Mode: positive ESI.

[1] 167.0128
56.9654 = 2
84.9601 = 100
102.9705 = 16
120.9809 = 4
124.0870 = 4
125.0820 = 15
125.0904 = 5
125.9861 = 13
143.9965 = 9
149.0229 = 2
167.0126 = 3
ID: Reads as inorganic or metal-containing ion. RT 8.9 min.

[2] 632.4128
57.0705 = 5 "C4H9+"
71.0861 = 5 "C5H11+"
73.0472 = 7
91.0578 = 17
93.0545 = 4 "C3H9O3+"
93.0705 = 2 "C7H9+"
107.0855 = 2 "C8H11+"
108.0445 = 3 "C6H6NO+"
114.0734 = 7
138.0674 = 2
161.1320 = 5 "C12H17+"
169.0474 = 2 "C6H10NaO4+"
202.1229 = 2 "C13H16NO+"
205.1221 = 3 "C13H17O2+"
216.1383 = 2 "C14H18NO+"
220.1318 = 2 "C11H19NNaO2+"
225.0424 = 5 "C13H7NO3+•"
226.0423 = 2
227.0400 = 5
244.1321 = 2 "C13H19NNaO2+"
248.1283 = 13 "C14H18NO3+"
262.1429 = 4
266.1379 = 21
284.1486 = 2
287.0067 = 4
293.1719 = 19 "C15H26NaO4+"
301.0591 = 4
357.0663 = 9
358.0674 = 2
359.0641 = 2
373.0984 = 4
375.0974 = 4
460.2682 = 4 "C24H39NNaO6+"
477.3172 = 2 "C26H46NaO6+"
572.3912 = 4 "C32H55NNaO6+ loss of C2H4O2"
632.4113 = 100 "precursor"
ID: Tentative composition C34H59NNaO8+. This ion alone may not settle the call. RT 9.0 min.

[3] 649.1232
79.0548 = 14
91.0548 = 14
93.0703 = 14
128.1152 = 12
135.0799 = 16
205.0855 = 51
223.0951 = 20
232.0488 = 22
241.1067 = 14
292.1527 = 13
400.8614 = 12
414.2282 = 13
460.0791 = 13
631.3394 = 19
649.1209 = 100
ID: By mass alone: 93.0703 C7H9+, 91.0548 C7H7+, 79.0548 C6H7+. RT 9.0 min.

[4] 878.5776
83.0495 = 21 "C5H7O+"
107.0493 = 60 "C7H7O+"
121.0650 = 3
147.0801 = 13 "C10H11O+"
149.0594 = 21 "C9H9O2+"
159.0806 = 6 "C11H11O+"
163.1115 = 100 "C11H15O+"
203.1428 = 8 "C14H19O+"
205.1213 = 6
219.1740 = 41 "C15H23O+"
415.1743 = 37 "C23H27O7+"
471.2374 = 31 "C27H35O7+"
527.2993 = 37 "C31H43O7+"
563.2263 = 11
581.2370 = 18 "C32H37O10+"
583.3621 = 6 "C35H51O7+"
619.2900 = 8
637.2993 = 10 "C36H45O10+"
675.3497 = 9
693.3638 = 2
731.4114 = 8
ID: Ion C52H80NO10+, likely [M+NH4]+ of C52H76O10; structure open. Class: Benzene and substituted derivatives. RT 9.0 min.

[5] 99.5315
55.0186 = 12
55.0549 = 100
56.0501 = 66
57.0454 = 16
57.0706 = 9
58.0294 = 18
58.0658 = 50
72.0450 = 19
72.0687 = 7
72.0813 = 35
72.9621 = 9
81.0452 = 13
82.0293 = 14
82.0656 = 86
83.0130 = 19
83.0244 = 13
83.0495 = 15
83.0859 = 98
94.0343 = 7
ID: No confident match or formula. RT 9.0 min.

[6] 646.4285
57.0706 = 3 "C4H9+"
71.0859 = 4 "C5H11+"
93.0701 = 4 "C7H9+"
105.0702 = 5 "C8H9+"
107.0856 = 1
121.1011 = 10 "C9H13+"
133.0647 = 2 "C9H9O+"
148.8735 = 1
161.1322 = 1
167.0280 = 1
171.1166 = 1
176.1431 = 8 "C12H18N+"
188.1427 = 2 "C13H18N+"
189.1271 = 5 "C13H17O+"
207.1378 = 11 "C13H19O2+"
216.0984 = 4
216.1368 = 3 "C12H19NNaO+"
217.1228 = 1 "C14H17O2+"
234.1484 = 26 "C14H20NO2+"
235.1320 = 1
262.1434 = 8
280.1541 = 8
302.1366 = 3 "C15H21NNaO4+"
362.1575 = 8 "C17H25NNaO6+"
391.2093 = 1 "C20H32NaO6+"
413.8113 = 1
414.2617 = 2 "C23H37NNaO4+"
473.9451 = 1
474.2812 = 7 "C25H41NNaO6+"
534.3009 = 2
548.4245 = 1
586.4072 = 6 "C33H57NNaO6+ loss of C2H4O2"
637.2776 = 1
646.4269 = 100 "precursor"
ID: Tentative composition C35H61NNaO8+. This scan alone may not settle the call. RT 9.0 min.

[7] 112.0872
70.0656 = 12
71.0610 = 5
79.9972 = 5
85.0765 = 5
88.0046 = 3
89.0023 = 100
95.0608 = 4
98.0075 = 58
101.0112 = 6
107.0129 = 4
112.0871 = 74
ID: Ion C5H10N3+, likely [M+H]+ of C5H9N3; structure open. Much of the strong signal is not assigned to this ion. RT 9.0 min.

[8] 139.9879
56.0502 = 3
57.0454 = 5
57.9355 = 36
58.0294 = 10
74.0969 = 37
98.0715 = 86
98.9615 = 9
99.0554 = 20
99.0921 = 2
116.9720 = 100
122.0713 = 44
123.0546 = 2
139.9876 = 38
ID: No confident match or formula. RT 9.0 min.

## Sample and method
Instrument: Q Exactive Plus
Material: backyard soil
Setting: city: Rio Linda
Method: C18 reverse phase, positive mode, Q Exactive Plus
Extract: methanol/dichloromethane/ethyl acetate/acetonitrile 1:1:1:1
State: CA
Data set: Universtiy of Oklahoma USA soils 2019
Accession: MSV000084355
